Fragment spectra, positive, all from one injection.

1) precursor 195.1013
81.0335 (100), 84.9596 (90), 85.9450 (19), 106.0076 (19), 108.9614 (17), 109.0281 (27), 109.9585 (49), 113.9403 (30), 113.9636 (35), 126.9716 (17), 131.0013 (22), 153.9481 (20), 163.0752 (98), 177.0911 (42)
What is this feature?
No confident match or formula. Observed at 1.1 min.

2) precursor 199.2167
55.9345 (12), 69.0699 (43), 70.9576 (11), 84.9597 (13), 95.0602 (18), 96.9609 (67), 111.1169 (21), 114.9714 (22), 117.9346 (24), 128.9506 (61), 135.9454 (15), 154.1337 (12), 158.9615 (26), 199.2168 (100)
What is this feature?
Low-mass fragments fit 111.1169 C8H15+, 69.0699 C5H9+. Observed at 1.1 min.

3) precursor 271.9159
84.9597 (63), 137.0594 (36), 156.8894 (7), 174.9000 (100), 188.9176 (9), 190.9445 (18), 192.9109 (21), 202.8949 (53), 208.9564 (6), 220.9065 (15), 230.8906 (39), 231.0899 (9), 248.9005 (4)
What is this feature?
Reads as inorganic or metal-containing ion. Estimated probability 0.80. Observed at 1.2 min.

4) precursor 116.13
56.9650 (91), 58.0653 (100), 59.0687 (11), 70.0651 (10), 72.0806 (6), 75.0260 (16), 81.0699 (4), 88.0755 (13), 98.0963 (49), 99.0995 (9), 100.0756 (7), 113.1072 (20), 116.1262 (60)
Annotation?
Low-mass fragments fit 72.0806 C4H10N+, 58.0653 C3H8N+. Observed at 1.2 min.

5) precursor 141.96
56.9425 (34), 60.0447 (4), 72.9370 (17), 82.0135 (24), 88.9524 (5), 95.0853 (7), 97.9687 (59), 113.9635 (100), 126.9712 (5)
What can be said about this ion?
Reads as inorganic or metal-containing ion. Estimated probability 0.80. Observed at 1.2 min.

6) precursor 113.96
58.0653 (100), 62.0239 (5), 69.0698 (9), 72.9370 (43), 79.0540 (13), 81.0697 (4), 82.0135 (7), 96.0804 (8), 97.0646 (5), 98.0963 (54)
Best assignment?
Reads as inorganic or metal-containing ion. This scan alone may not settle the call. Estimated probability 0.62. Observed at 1.2 min.

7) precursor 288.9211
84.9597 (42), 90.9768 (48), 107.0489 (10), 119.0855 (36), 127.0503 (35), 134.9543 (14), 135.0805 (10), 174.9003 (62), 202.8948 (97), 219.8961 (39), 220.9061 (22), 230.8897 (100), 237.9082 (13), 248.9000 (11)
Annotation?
Reads as inorganic or metal-containing ion. Estimated probability 0.80. Observed at 1.2 min.

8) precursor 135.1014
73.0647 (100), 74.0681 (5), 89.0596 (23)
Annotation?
Low-mass fragments fit 89.0596 C4H9O2+. Commonly read as 89.0596 (polyethylene glycol unit), though other structures fit. Observed at 1.2 min.

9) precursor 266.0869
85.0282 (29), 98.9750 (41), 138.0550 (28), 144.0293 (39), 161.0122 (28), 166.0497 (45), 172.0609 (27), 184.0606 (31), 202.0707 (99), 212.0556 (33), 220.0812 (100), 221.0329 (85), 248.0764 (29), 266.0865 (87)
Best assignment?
Unassigned. Observed at 1.3 min.

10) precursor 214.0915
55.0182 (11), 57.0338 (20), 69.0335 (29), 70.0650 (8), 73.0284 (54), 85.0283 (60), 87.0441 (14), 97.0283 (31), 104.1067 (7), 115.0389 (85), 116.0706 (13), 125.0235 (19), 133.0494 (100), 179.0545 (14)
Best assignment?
Low-mass fragments fit 116.0706 C5H10NO2+, 87.0441 C4H7O2+, 73.0284 C3H5O2+, 70.0650 C4H8N+, 57.0338 C3H5O+, 55.0182 C3H3O+. Observed at 1.3 min.

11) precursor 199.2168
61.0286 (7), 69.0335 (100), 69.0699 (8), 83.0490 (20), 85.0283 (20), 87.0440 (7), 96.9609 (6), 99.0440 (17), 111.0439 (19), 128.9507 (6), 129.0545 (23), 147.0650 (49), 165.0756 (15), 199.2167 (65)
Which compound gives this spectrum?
Low-mass fragments fit 69.0699 C5H9+. Observed at 1.3 min.

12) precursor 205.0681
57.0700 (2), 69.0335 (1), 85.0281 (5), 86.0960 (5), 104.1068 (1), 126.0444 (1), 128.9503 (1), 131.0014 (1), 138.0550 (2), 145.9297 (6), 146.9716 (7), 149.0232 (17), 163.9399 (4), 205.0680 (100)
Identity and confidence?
No confident match or formula. Observed at 1.4 min.

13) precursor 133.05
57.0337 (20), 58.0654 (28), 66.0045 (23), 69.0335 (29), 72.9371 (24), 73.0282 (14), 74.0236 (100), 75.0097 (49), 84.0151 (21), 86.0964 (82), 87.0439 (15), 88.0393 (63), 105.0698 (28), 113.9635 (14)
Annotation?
Low-mass fragments fit 88.0393 C3H6NO2+, 87.0439 C4H7O2+, 74.0236 C2H4NO2+, 73.0282 C3H5O2+, 57.0337 C3H5O+. Observed at 1.4 min.

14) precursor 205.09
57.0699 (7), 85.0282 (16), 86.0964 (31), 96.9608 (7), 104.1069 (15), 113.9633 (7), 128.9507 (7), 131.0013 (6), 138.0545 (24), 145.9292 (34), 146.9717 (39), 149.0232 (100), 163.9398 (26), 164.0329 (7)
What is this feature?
Low-mass fragments fit 57.0699 C4H9+. Observed at 1.4 min.

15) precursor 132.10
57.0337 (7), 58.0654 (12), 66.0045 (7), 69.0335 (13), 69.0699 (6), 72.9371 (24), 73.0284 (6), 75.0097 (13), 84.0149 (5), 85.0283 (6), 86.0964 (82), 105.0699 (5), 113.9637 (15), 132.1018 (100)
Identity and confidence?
Low-mass fragments fit 86.0964 C5H12N+, 73.0284 C3H5O2+, 69.0699 C5H9+, 58.0654 C3H8N+. Commonly read as 86.0964 (leucine or isoleucine immonium), though other structures fit. Observed at 1.4 min.

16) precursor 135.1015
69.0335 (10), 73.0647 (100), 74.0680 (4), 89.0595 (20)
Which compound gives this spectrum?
Low-mass fragments fit 89.0595 C4H9O2+. Commonly read as 89.0595 (polyethylene glycol unit), though other structures fit. Observed at 1.4 min.

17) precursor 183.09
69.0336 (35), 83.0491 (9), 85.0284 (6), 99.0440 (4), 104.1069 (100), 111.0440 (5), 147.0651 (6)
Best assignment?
Low-mass fragments fit 104.1069 C5H14NO+. Commonly read as 104.1069 (choline), though other structures fit. Observed at 1.4 min.

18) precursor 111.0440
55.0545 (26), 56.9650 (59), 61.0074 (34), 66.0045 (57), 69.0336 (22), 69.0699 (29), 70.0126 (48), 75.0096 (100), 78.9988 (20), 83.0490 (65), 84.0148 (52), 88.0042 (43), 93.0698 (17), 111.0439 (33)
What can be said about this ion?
Low-mass fragments fit 55.0545 C4H7+. Observed at 1.4 min.

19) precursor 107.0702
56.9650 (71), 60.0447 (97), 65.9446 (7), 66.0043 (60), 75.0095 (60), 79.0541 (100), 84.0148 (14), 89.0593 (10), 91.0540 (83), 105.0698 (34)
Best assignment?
Low-mass fragments fit 89.0593 C4H9O2+, 60.0447 C2H6NO+. Observed at 1.4 min.

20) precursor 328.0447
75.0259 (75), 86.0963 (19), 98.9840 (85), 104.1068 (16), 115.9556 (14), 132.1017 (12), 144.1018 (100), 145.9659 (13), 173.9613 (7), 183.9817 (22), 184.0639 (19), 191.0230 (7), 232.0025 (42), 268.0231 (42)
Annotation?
Low-mass fragments fit 104.1068 C5H14NO+, 86.0963 C5H12N+. Commonly read as 104.1068 (choline), 86.0963 (leucine or isoleucine immonium), though other structures fit. Observed at 1.5 min.

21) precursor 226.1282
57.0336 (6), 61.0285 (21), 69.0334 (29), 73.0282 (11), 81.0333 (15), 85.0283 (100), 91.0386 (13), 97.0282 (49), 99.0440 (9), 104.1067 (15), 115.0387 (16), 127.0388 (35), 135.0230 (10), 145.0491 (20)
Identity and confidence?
Low-mass fragments fit 104.1067 C5H14NO+, 91.0386 C3H7O3+, 61.0285 C2H5O2+, 57.0336 C3H5O+. Commonly read as 104.1067 (choline), though other structures fit. Observed at 1.5 min.

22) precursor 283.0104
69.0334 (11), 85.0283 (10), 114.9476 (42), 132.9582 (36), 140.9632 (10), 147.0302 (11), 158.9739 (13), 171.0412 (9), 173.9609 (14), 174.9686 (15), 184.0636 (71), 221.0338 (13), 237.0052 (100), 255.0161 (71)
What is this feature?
No confident match or formula. Observed at 1.5 min.

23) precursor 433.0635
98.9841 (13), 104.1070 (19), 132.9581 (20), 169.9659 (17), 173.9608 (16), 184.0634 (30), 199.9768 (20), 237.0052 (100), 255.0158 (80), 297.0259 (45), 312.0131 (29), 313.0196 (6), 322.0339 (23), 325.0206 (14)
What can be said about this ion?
Low-mass fragments fit 104.1070 C5H14NO+. Commonly read as 104.1070 (choline), though other structures fit. Observed at 1.5 min.

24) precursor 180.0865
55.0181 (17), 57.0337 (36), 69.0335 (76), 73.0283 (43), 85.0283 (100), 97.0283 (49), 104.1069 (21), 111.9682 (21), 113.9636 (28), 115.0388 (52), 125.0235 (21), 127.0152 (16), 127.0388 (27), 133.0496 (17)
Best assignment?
Low-mass fragments fit 104.1069 C5H14NO+, 73.0283 C3H5O2+, 57.0337 C3H5O+. Commonly read as 104.1069 (choline), though other structures fit. Observed at 1.5 min.

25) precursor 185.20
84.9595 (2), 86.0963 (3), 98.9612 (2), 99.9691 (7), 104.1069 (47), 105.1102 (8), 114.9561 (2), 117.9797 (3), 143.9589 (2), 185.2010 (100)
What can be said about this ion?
Low-mass fragments fit 86.0963 C5H12N+. Observed at 1.5 min.

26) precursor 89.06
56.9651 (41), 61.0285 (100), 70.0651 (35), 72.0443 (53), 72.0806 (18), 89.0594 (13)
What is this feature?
Low-mass fragments fit 61.0285 C2H5O2+. Observed at 1.5 min.

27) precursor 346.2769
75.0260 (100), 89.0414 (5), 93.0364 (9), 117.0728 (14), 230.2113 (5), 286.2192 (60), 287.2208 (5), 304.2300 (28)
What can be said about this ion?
Not annotated. Observed at 1.6 min.

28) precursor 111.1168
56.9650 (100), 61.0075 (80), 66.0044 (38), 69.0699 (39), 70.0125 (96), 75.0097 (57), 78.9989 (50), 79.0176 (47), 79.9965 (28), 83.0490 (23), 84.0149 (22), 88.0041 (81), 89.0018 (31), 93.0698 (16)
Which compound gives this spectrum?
Low-mass fragments fit 69.0699 C5H9+. Observed at 1.6 min.

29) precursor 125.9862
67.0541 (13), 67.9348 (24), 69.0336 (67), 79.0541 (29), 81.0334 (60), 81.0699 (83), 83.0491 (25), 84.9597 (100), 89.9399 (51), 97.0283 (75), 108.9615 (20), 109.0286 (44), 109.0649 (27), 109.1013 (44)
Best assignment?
No confident match or formula. Observed at 1.6 min.

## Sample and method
Organisms in the study include: Bacteria, Fungi
MS platform: Q Exactive Plus
Preparation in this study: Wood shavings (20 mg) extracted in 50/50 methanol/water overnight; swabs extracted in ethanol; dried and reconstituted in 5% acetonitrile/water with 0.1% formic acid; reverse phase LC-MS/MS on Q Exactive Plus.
Method: reverse phase LC-MS/MS, Q Exactive Plus
Extract: ethanol swab extract
Material: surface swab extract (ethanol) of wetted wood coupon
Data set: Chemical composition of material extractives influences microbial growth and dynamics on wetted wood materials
Keywords: metabolomics, built environment, wood
